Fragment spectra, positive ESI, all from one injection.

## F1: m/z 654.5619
95.085 → 13 C7H11+; 109.101 → 9 C8H13+; 239.235 → 9 C16H31O+; 265.251 → 14 C18H33O+; 355.282 → 55 C21H39O4+; 381.298 → 100 C23H41O4+; 383.313 → 29 C23H43O4+; 409.329 → 25 C25H45O4+; 549.484 → 37 C35H65O4+; 577.515 → 16 C37H69O4+ (loss of C2H7NO2)
Tentative composition C39H76NO6+. RT = 61.0 min

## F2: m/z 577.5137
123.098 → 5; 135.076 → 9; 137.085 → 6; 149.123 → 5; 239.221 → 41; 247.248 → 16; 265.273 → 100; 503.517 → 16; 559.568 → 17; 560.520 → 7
Ion formula C37H69O4+; adduct and structure open. This scan alone may not settle the call. RT = 61.0 min

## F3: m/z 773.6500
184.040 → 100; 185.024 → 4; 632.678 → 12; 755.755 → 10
Tentative composition C44H90N2O6P+. This scan alone may not settle the call. RT = 60.4 min

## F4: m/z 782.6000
146.981 → 8; 184.072 → 100 C5H15NO4P+; 337.271 → 10 C21H37O3+; 390.306 → 9; 391.317 → 23 C25H43O3+; 392.289 → 5 C20H43NO4P+; 393.333 → 12 C25H45O3+; 419.349 → 25 C27H47O3+; 599.495 → 9; 641.583 → 20 C43H77O3+
Tentative composition C45H85NO7P+. This scan alone may not settle the call. Confidence 0.76. RT = 60.2 min

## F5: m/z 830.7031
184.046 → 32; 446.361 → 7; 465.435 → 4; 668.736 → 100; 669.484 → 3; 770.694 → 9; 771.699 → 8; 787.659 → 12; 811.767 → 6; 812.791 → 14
Tentative composition C47H97N3O6P+. This ion alone may not settle the call. RT = 60.7 min

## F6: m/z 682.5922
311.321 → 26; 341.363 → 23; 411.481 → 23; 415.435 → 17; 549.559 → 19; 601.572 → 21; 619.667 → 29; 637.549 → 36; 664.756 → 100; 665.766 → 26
Tentative composition C41H80NO6+. This scan alone may not settle the call. RT = 61.0 min

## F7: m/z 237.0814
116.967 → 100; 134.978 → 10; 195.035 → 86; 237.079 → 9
Reads as calcium adduct ion (CaC8H21O3S+). Confidence 0.93. RT = 60.3 min

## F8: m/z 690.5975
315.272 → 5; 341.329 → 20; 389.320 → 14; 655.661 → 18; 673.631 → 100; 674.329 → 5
Tentative composition C43H80NO5+. This scan alone may not settle the call. Some main peaks are unassigned, so the spectrum may be mixed. RT = 61.2 min

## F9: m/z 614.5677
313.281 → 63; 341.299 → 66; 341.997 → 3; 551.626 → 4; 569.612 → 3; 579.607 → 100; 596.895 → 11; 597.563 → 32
Tentative composition C37H76NO5+. Some main peaks are unassigned, so the spectrum may be mixed. RT = 61.4 min

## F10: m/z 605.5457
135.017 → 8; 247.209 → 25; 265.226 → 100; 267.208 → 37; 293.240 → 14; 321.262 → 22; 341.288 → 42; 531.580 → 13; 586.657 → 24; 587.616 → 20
Ion formula C39H73O4+; adduct and structure open. This scan alone may not settle the call. RT = 61.6 min

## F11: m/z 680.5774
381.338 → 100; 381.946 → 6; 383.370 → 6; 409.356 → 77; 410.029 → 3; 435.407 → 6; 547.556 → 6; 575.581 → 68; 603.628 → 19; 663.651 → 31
Ion formula C41H78NO6+; adduct and structure open. This scan alone may not settle the call. RT = 61.3 min

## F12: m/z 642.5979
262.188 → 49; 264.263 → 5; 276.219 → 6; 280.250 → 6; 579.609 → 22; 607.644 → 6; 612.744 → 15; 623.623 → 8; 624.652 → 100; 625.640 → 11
Tentative composition C39H80NO5+. Some main peaks are unassigned, so the spectrum may be mixed. RT = 61.4 min

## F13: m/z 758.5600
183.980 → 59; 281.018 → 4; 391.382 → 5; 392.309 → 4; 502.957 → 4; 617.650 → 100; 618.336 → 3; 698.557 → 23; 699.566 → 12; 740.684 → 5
Tentative composition C40H82NNaO8P+. This ion alone may not settle the call. Some main peaks are unassigned, so the spectrum may be mixed. RT = 60.9 min

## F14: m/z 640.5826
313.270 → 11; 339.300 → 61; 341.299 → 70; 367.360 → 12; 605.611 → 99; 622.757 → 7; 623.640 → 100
Tentative composition C39H78NO5+. Some main peaks are unassigned, so the spectrum may be mixed. RT = 61.6 min

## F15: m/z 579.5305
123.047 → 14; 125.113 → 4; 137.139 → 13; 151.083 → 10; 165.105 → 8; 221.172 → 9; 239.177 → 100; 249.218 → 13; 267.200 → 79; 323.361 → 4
Ion formula C37H71O4+; adduct and structure open. This scan alone may not settle the call. RT = 61.4 min

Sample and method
Sample origin: Mus musculus
Mass spectrometer: LTQ Orbitrap Velos
Study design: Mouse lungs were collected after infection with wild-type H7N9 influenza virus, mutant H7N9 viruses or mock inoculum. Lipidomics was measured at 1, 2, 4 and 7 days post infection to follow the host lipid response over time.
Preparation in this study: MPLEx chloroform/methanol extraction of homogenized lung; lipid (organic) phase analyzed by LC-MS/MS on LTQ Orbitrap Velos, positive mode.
Sample metadata: method: lipidomics LC-MS/MS positive mode, LTQ Orbitrap Velos; material: lung; time: 7 days
Title: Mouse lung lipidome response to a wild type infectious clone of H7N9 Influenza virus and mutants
Keywords: omics, lipidomics, H7N9
Repository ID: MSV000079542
